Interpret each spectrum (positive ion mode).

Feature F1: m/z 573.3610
86.0961;21 C5H12N+ / 130.0485;23 C5H8NO3+ / 147.0751;82 C5H11N2O3+ / 148.0777;6 / 170.0435;7 C7H8NO4+ / 173.1267;8 / 199.1794;100 C11H23N2O+ / 200.1829;17 / 201.1226;19 C9H17N2O3+ / 213.0865;4 / 227.1742;90 C12H23N2O2+ / 228.1783;13 / 230.1124;11 C9H16N3O4+ / 231.0955;14 / 248.1228;99 C9H18N3O5+ / 249.1255;17 / 314.2058;5 C15H28N3O4+ / 326.2420;18 C17H32N3O3+ / 329.1807;14 C14H25N4O5+ / 347.1913;16 C14H27N4O6+ / 427.2892;8 / 573.3576;6 C26H49N6O8+ (precursor)
ID: [M+H]+ of C26H48N6O8; a weak lead is CCC(C)C(NC(=O)C(N)CC(C)C)C(=O)NC(C(=O)NC(C(=O)NC(CCC(N)=O)C(=O)O)C(C)O)C(C)C or something close to it. Estimated probability 0.52. It comes off at 3.3 min.
Candidates for C26H48N6O8 [M+H]+, with the chance of each: CCC(C)C(NC(=O)C(N)CC(C)C)C(=O)NC(C(=O)NC(C(=O)NC(CCC(N)=O)C(=O)O)C(C)O)C(C)C 0.25 | other 0.75

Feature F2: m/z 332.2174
60.0472;5 / 86.0965;39 C5H12N+ / 87.0558;5 C3H7N2O+ / 128.1055;14 C7H14NO+ / 147.1123;3 / 155.1182;2 / 173.1275;100 C8H17N2O2+ / 174.1317;5 / 201.1238;2 / 244.1655;3 / 245.1846;5 C12H25N2O3+ (C3H5NO2 lost)
ID: [M+H]+ of C15H29N3O5; a weak lead is Ser-Ile-Leu, CCC(C)C(NC(=O)C(N)CO)C(=O)NC(CC(C)C)C(=O)O or something close to it. Estimated probability 0.51. It comes off at 3.6 min.
Candidates for C15H29N3O5 [M+H]+, with the chance of each: Ser-Ile-Ile, CCC(C)C(NC(=O)C(NC(=O)C(N)CO)C(C)CC)C(=O)O 0.16 | Ser-Ile-Leu, CCC(C)C(NC(=O)C(N)CO)C(=O)NC(CC(C)C)C(=O)O 0.10 | Ser-Leu-Leu, CC(C)CC(NC(=O)C(CC(C)C)NC(=O)C(N)CO)C(=O)O 0.04 | Ser-Leu-Ile, CCC(C)C(NC(=O)C(CC(C)C)NC(=O)C(N)CO)C(=O)O 0.04 | other 0.66

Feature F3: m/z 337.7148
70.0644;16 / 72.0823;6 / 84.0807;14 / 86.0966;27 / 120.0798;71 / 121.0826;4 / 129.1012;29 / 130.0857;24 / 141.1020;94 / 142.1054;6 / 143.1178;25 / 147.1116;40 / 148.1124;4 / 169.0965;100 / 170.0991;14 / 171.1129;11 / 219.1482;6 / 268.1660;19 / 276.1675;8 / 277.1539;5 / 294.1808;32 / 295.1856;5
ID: Small ions: 86.0966 C5H12N+, 84.0807 C5H10N+, 70.0644 C4H8N+. Commonly read as 86.0966 (leucine or isoleucine immonium), 70.0644 (proline immonium), though other structures fit. It comes off at 3.7 min.

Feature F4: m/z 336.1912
72.0809;25 C4H10N+ / 120.0793;41 C8H10N+ / 143.1165;100 C7H15N2O+ / 144.1208;14 / 166.0850;18 C9H12NO2+ / 171.1113;7 C8H15N2O2+ / 265.1521;5 C14H21N2O3+ (C3H5NO lost)
ID: [M+H]+ of C17H25N3O4; a weak lead is Ala-Val-Phe, CC(N)C(=O)NC(C(=O)NC(Cc1ccccc1)C(=O)O)C(C)C or something close to it. Likely class: Polypeptides. Estimated probability 0.53. It comes off at 3.3 min.
Candidates for C17H25N3O4 [M+H]+, with the chance of each: Ala-Val-Phe, CC(N)C(=O)NC(C(=O)NC(Cc1ccccc1)C(=O)O)C(C)C 0.25 | Val-Ala-Phe, CC(NC(=O)C(N)C(C)C)C(=O)NC(Cc1ccccc1)C(=O)O 0.07 | other 0.68

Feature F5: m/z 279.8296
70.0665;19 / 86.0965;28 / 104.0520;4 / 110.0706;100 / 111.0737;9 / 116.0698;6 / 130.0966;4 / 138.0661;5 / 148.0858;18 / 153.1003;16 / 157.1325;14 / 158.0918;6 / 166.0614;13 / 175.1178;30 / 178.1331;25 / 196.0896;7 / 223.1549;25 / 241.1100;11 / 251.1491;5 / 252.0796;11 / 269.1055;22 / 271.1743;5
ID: Unknown. It comes off at 3.4 min.

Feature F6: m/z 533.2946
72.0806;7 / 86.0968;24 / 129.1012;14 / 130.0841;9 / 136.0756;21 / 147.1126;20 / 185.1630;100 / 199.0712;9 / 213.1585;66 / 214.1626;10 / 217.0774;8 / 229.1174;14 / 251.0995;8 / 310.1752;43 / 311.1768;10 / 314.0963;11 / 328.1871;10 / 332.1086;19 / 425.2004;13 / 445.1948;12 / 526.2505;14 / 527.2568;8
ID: Small ions: 86.0968 C5H12N+, 72.0806 C4H10N+. Commonly read as 86.0968 (leucine or isoleucine immonium), though other structures fit. It comes off at 3.8 min.

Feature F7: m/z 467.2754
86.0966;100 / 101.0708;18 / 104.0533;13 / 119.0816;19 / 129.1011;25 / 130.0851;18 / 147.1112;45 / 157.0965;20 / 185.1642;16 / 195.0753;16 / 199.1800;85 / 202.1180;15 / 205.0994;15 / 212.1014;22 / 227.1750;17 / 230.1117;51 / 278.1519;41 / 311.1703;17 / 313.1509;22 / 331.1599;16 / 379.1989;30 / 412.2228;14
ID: Small ions: 147.1112 C6H15N2O2+, 101.0708 C4H9N2O+, 86.0966 C5H12N+. Commonly read as 86.0966 (leucine or isoleucine immonium), though other structures fit. It comes off at 3.5 min.

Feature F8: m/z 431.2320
70.0659;14 C4H8N+ / 86.0964;11 C5H12N+ / 150.0578;4 C5H12NO2S+ / 153.1009;2 / 157.1326;20 C8H17N2O+ / 158.1368;1 / 185.1267;2 / 199.1067;1 / 201.1034;2 / 247.1102;100 C10H19N2O3S+ / 248.1131;11 / 249.1059;4
ID: [M+H]+ of C19H34N4O5S; a weak lead is CCC(C)C(NC(=O)C(C)N)C(=O)N1CCCC1C(=O)NC(CCSC)C(=O)O or something close to it. Estimated probability 0.51. It comes off at 3.5 min.
Candidates for C19H34N4O5S [M+H]+, with the chance of each: CCC(C)C(NC(=O)C(C)N)C(=O)N1CCCC1C(=O)NC(CCSC)C(=O)O 0.35 | CSCCC(NC(=O)C1CCCN1C(=O)C(CC(C)C)NC(=O)C(C)N)C(=O)O 0.18 | other 0.47

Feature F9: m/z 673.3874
86.0972;5 C5H12N+ / 143.1166;10 C7H15N2O+ / 171.1103;14 / 201.1226;11 C9H17N2O3+ / 214.1555;5 / 229.1183;8 / 240.1347;5 / 242.1482;4 C11H20N3O3+ / 257.1582;13 / 258.1444;23 / 275.1695;24 / 276.1708;3 / 286.1386;55 / 287.1386;8 C16H19N2O3+ / 371.2256;12 / 388.2558;8 / 389.2631;3 / 399.2254;9 C18H31N4O6+ / 503.2784;5 / 527.2844;4 / 656.3661;4 / 673.3883;100 C29H53N8O10+ (precursor)
ID: [M+H]+ of C29H52N8O10; a weak lead is CCC(C)C(NC(=O)C(CC(=O)O)NC(=O)C(CC(C)C)NC(=O)CN)C(=O)NC(CCC(N)=O)C(=O)NC(CCCCN)C(=O)O or something close to it. Likely class: Carboxylic acids and derivatives. Estimated probability 0.52. It comes off at 2.9 min.
Candidates for C29H52N8O10 [M+H]+, with the chance of each: CCC(C)C(NC(=O)C(CC(=O)O)NC(=O)C(CC(C)C)NC(=O)CN)C(=O)NC(CCC(N)=O)C(=O)NC(CCCCN)C(=O)O 0.35 | other 0.65

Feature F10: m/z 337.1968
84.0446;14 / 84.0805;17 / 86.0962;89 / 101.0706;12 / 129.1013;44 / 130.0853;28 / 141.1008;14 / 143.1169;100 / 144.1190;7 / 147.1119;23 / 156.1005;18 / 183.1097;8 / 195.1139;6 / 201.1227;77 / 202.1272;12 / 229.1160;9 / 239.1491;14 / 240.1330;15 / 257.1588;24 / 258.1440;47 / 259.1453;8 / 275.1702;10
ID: Small ions: 147.1119 C6H15N2O2+, 101.0706 C4H9N2O+, 86.0962 C5H12N+, 84.0805 C5H10N+, 84.0446 C4H6NO+. Commonly read as 86.0962 (leucine or isoleucine immonium), 84.0805 (lysine or pipecolate immonium), though other structures fit. Candidate ion formulas, none certain: C14H29N2O7+ (83% of fragment height). It comes off at 2.9 min.

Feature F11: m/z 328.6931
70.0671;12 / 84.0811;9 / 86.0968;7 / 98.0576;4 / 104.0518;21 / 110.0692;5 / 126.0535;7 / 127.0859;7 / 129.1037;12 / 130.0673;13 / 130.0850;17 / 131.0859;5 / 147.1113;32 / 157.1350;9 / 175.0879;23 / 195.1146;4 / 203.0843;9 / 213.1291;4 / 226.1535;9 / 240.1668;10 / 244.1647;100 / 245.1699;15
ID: Small ions: 86.0968 C5H12N+, 84.0811 C5H10N+. It comes off at 3.4 min.

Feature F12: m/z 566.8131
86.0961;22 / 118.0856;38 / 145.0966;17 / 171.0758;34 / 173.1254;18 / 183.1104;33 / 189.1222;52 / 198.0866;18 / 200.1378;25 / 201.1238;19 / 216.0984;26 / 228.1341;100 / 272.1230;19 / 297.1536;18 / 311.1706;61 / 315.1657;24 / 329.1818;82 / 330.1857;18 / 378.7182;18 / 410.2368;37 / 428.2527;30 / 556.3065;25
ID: Small ions: 118.0856 C5H12NO2+, 86.0961 C5H12N+. Commonly read as 86.0961 (leucine or isoleucine immonium), though other structures fit. It comes off at 3.7 min.

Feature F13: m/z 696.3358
143.1172;17 C7H15N2O+ / 159.0908;100 C10H11N2+ / 171.1121;40 C8H15N2O2+ / 228.1333;35 C10H18N3O3+ / 260.1387;23 C14H18N3O2+ / 284.1623;12 / 288.1335;21 C15H18N3O3+ / 301.1865;12 C13H25N4O4+ / 311.1708;30 / 312.1707;13 C18H22N3O2+ / 327.1447;18 / 329.1816;39 / 351.1333;77 / 352.1368;19 / 368.1599;61 / 369.1640;16 / 398.1822;11 / 469.2548;15 / 487.2667;23 / 497.2501;24 / 515.2615;15 / 696.3369;28 C34H46N7O9+ (precursor)
ID: [M+H]+ of C34H45N7O9; a weak lead is CC(NC(=O)C(N)C(C)C)C(=O)NCC(=O)NC(C(=O)NC(Cc1c[nH]c2ccccc12)C(=O)NC(Cc1ccc(O)cc1)C(=O)O)C(C)O or something close to it. Likely class: Polypeptides. Estimated probability 0.52. It comes off at 3.8 min.
Candidates for C34H45N7O9 [M+H]+, with the chance of each: CC(NC(=O)C(N)C(C)C)C(=O)NCC(=O)NC(C(=O)NC(Cc1c[nH]c2ccccc12)C(=O)NC(Cc1ccc(O)cc1)C(=O)O)C(C)O 0.41 | other 0.59

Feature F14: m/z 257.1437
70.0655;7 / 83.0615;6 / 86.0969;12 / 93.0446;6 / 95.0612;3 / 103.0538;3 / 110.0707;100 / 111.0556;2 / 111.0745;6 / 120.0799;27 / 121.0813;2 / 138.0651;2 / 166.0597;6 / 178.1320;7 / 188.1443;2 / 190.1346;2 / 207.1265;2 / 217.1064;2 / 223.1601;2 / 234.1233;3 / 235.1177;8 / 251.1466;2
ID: Small ions: 86.0969 C5H12N+, 70.0655 C4H8N+. Candidate ion formulas, none certain: C11H21N4OS+ (66% of fragment height). It comes off at 3.4 min.

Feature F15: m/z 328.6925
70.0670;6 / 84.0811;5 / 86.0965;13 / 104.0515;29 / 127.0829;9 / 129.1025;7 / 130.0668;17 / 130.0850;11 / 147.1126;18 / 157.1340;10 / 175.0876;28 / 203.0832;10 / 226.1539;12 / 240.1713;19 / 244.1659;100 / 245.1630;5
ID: Small ions: 86.0965 C5H12N+. It comes off at 2.9 min.

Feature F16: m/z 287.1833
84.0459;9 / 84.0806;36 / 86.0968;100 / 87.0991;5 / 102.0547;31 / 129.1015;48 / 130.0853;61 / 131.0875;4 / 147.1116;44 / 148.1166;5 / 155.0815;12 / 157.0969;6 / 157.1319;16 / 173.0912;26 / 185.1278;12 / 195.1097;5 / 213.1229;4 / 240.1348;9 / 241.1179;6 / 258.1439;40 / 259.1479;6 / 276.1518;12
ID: Small ions: 86.0968 C5H12N+, 84.0806 C5H10N+. Commonly read as 86.0968 (leucine or isoleucine immonium), 84.0806 (lysine or pipecolate immonium), though other structures fit. It comes off at 0.7 min.

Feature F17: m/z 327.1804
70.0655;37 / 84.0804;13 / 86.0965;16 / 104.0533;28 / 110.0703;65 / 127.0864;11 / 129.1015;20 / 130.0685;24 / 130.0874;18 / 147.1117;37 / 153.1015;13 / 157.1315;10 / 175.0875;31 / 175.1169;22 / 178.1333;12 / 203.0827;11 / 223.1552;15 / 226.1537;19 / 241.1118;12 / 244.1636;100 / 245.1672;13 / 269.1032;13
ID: Small ions: 147.1117 C6H15N2O2+, 86.0965 C5H12N+, 84.0804 C5H10N+, 70.0655 C4H8N+. Commonly read as 86.0965 (leucine or isoleucine immonium), 70.0655 (proline immonium), though other structures fit. It comes off at 3.4 min.

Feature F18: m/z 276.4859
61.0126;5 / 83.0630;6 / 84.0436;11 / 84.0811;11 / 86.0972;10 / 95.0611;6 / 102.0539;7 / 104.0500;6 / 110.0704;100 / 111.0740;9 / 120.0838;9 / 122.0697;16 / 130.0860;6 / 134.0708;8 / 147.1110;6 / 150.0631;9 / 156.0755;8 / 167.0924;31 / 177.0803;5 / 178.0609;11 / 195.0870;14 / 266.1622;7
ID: Unassigned. It comes off at 3.1 min.

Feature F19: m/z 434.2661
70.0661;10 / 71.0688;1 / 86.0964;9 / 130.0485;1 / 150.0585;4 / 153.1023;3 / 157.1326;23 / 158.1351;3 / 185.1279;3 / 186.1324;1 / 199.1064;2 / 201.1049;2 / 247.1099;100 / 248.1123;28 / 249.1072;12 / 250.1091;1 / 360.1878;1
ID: Small ions: 86.0964 C5H12N+, 70.0661 C4H8N+. It comes off at 3.5 min.

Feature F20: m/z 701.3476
101.0713;13 C4H9N2O+ / 159.0744;20 / 187.0694;27 / 198.0859;27 C8H12N3O3+ / 204.0991;13 C8H10N7+ / 229.1542;100 C11H21N2O3+ / 230.1553;15 / 269.1247;21 / 287.1335;14 / 315.1295;45 / 327.1337;22 / 341.1449;17 / 367.1274;9 / 368.1558;17 / 384.1505;57 / 385.1488;18 / 402.1624;26 / 445.2039;10 / 455.1882;83 / 456.1924;27 / 473.1990;32 / 644.0124;10
ID: C29H49N8O12+; most likely C29H48N8O12 as [M+H]+. No structure assigned. Likely class: Polypeptides. Estimated probability 0.89. It comes off at 3.1 min.
Candidates for C29H48N8O12 [M+H]+, with the chance of each: CC(C)CC(NC(=O)C1CCCN1C(=O)C(C)NC(=O)C(CO)NC(=O)C(CCC(N)=O)NC(=O)C(C)NC(=O)C(N)CC(=O)O)C(=O)O 0.30 | other 0.70

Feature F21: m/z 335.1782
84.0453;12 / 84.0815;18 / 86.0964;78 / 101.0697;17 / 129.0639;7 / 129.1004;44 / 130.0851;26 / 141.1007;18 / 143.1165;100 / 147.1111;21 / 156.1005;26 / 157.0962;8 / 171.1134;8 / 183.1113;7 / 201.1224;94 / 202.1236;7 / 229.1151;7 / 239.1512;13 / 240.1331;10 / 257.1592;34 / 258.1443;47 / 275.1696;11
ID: Small ions: 147.1111 C6H15N2O2+, 101.0697 C4H9N2O+, 86.0964 C5H12N+, 84.0815 C5H10N+, 84.0453 C4H6NO+. Commonly read as 86.0964 (leucine or isoleucine immonium), 84.0815 (lysine or pipecolate immonium), though other structures fit. It comes off at 2.9 min.

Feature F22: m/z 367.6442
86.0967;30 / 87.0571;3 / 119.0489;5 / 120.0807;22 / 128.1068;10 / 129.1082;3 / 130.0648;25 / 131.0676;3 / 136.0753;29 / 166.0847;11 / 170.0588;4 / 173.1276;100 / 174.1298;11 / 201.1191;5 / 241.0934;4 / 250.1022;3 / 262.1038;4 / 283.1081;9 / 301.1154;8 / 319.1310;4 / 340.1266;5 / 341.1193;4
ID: Small ions: 130.0648 C9H8N+, 120.0807 C8H10N+, 86.0967 C5H12N+. Commonly read as 130.0648 (indole methylene), 120.0807 (phenylalanine immonium), 86.0967 (leucine or isoleucine immonium), though other structures fit. It comes off at 3.8 min.

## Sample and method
Source given for the study: food fermentation metagenome
Instrument: maXis
Study design: Untargeted metabolomics survey of fermented liquids, beverages and infant formulas from the Global FoodOmics project, extracted with ethanol. The runs cover many different food types with no treatment design; blanks and standard mixes are included.
Preparation in this study: Standard ethanol extraction; C18 reversed-phase UHPLC, Bruker maXis Impact QTOF, positive polarity LC-MS/MS.
Food category: Infant_formula_NFS
Method: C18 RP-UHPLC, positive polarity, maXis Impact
Extract: ethanol
Data set: GFOP - Food - Plate18 fermentedLQ
